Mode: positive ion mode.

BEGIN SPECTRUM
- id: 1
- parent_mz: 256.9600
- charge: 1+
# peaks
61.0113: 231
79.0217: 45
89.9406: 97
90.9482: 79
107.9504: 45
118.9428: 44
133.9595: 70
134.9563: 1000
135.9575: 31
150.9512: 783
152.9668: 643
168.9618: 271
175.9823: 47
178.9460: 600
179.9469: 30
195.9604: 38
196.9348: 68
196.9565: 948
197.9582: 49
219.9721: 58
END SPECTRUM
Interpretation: Likely inorganic or metal-containing ion. (p = 0.80). Eluted at 0.8 min.

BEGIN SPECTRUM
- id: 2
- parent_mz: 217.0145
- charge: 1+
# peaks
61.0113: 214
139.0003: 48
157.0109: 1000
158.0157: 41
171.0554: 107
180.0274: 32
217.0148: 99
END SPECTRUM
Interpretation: Best ion formula, uncertain: C6H10NaO5S+. This spectrum alone may not be enough to confirm it. (p = 0.67). Eluted at 0.8 min.
Peak formulas, by exact mass: 61.0113 C2H5S+; 139.0003 C4H4NaO4+ loss of C2H6OS; 157.0109 C4H6NaO5+ loss of C2H4S; 217.0148 C6H10NaO5S+ precursor

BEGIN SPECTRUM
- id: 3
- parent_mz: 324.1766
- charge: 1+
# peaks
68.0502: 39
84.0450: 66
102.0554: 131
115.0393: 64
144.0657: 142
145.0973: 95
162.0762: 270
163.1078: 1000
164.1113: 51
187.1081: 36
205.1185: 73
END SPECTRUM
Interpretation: Likely formula C12H25N3O7 ([M+H]+, ion C12H26N3O7+). Likely class: Organooxygen compounds. (p = 0.99). Eluted at 0.8 min.
Ranked candidates for C12H25N3O7 [M+H]+: 4-O-(6-Amino-6-deoxy-glucopyranosyl)-2-deoxy-streptamine, NCC1OC(OC2C(N)CC(N)C(O)C2O)C(O)C(O)C1O (0.27); Paromamine, NC1CC(N)C(OC2OC(CO)C(O)C(O)C2N)C(O)C1O (0.21); Tobramycin, fragment AB or degraded, NC1CC(N)C(OC2OC(CO)C(O)C(N)C2O)C(O)C1O (0.10); other (0.42)
Peak formulas, by exact mass: 84.0450 C4H6NO+; 102.0554 C4H8NO2+; 115.0393 C5H7O3+; 144.0657 C6H10NO3+; 145.0973 C6H13N2O2+; 162.0762 C6H12NO4+; 163.1078 C6H15N2O3+; 205.1185 C8H17N2O4+

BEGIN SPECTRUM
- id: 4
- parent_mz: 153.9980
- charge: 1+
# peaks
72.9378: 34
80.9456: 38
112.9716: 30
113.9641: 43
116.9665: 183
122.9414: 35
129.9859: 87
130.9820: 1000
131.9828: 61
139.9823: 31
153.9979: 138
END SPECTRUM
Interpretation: Likely inorganic or metal-containing ion. (p = 0.80). Eluted at 0.8 min.

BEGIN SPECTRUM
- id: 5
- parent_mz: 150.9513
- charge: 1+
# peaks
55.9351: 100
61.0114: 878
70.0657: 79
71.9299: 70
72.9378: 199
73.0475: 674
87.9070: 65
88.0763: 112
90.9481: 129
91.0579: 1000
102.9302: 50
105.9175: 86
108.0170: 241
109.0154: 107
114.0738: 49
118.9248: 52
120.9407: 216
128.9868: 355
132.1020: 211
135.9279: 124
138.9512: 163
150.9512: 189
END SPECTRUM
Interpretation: Losses from the precursor: CH2O to 120.9407. No confident formula. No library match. Eluted at 0.8 min.

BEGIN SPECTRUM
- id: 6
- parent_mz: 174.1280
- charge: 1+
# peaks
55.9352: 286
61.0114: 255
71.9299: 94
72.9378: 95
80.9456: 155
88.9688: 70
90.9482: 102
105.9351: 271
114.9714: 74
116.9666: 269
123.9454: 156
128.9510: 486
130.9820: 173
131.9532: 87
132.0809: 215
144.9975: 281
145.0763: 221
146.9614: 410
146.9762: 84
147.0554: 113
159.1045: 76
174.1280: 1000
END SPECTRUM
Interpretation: Best ion formula, uncertain: C12H16N+. Some main peaks are unassigned, so the spectrum may be mixed. Eluted at 0.8 min.

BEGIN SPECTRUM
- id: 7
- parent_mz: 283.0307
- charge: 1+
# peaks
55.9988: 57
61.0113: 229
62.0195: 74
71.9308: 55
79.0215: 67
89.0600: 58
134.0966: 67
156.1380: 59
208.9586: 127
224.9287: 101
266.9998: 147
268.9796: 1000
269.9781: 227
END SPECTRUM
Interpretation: Likely inorganic or metal-containing ion. A better scan would help confirm this. (p = 0.78). Eluted at 0.8 min.

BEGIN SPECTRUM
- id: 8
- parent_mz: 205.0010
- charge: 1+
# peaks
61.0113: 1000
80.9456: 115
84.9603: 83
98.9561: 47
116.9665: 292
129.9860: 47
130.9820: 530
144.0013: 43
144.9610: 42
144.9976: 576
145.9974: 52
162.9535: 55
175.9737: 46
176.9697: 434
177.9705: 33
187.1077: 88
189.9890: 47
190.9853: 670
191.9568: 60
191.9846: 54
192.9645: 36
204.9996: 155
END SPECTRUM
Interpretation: Likely inorganic or metal-containing ion. (p = 0.80). Eluted at 0.8 min.

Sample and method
Mass spectrometer: Q Exactive HF
Preparation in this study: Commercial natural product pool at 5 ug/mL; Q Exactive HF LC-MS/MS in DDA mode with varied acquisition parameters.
Sample: material: commercial natural products pool; method: DDA, isolation window setting 3; dose: 5 ug/mL
Study: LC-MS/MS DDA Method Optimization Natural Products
